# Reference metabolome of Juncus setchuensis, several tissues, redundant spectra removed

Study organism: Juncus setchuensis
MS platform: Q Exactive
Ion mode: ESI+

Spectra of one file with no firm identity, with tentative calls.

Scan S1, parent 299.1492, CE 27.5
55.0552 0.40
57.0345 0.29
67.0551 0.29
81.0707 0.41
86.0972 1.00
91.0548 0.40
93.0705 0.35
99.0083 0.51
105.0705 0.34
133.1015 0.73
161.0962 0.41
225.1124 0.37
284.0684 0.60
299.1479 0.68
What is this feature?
Small ions: 133.1015 C10H13+, 105.0705 C8H9+, 99.0083 C4H3O3+, 93.0705 C7H9+, 91.0548 C7H7+.

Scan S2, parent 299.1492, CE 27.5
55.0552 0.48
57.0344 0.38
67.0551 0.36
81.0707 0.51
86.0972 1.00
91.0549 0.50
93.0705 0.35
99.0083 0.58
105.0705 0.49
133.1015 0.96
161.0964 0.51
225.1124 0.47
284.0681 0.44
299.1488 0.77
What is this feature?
Small ions: 133.1015 C10H13+, 105.0705 C8H9+, 99.0083 C4H3O3+, 93.0705 C7H9+, 91.0549 C7H7+.

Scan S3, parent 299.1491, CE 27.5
55.0552 0.57 [C4H7+]
57.0344 0.43 [C3H5O+]
81.0706 0.51 [C6H9+]
91.0549 0.57 [C7H7+]
93.0705 0.41 [C7H9+]
99.0083 0.68 [C4H3O3+]
105.0704 0.49 [C8H9+]
133.1015 1.00 [C10H13+]
151.1119 0.35 [C10H15O+]
161.0964 0.60 [C11H13O+]
189.0914 0.39 [C12H13O2+]
225.1126 0.47 [C12H17O4+]
284.0683 0.50
299.1487 0.96 [precursor]
Identity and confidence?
Ion C15H23O6+, likely [M+H]+ of C15H22O6; structure open.

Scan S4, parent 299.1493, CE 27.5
55.0552 0.66 [C4H7+]
57.0344 0.41 [C3H5O+]
67.0551 0.55 [C5H7+]
81.0707 0.56 [C6H9+]
91.0549 0.60 [C7H7+]
93.0706 0.43 [C7H9+]
99.0083 0.66 [C4H3O3+]
105.0705 0.48 [C8H9+]
119.0860 0.40 [C9H11+]
133.1015 1.00 [C10H13+]
161.0965 0.56 [C11H13O+]
225.1125 0.48 [C12H17O4+]
284.0681 0.40
299.1489 1.00 [precursor]
What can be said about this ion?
Ion C15H23O6+, likely [M+H]+ of C15H22O6; structure open.

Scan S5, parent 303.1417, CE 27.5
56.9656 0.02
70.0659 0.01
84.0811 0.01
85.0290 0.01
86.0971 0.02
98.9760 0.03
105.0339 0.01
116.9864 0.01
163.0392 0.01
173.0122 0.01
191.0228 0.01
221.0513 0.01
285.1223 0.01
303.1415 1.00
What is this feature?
Small ions: 86.0971 C5H12N+, 85.0290 C4H5O2+, 84.0811 C5H10N+.

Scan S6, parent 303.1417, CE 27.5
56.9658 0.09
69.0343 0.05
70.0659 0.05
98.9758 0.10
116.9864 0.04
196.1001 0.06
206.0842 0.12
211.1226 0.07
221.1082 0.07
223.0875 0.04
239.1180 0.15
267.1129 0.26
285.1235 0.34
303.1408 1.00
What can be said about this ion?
Not annotated.

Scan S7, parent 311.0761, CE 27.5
53.0395 0.07 [C4H5+]
70.0659 0.02
95.0498 0.07 [C6H7O+]
105.0340 1.00 [C7H5O+]
137.0597 0.03
279.1024 0.02
What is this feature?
Ion C14H15O8+, likely [M+H]+ of C14H14O8; structure open. Likely class: Benzene and substituted derivatives.

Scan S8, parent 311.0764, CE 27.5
53.0396 0.06 [C4H5+]
95.0499 0.07 [C6H7O+]
105.0340 1.00 [C7H5O+]
Annotation?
Ion C14H15O8+, likely [M+H]+ of C14H14O8; structure open. Likely class: Benzene and substituted derivatives.
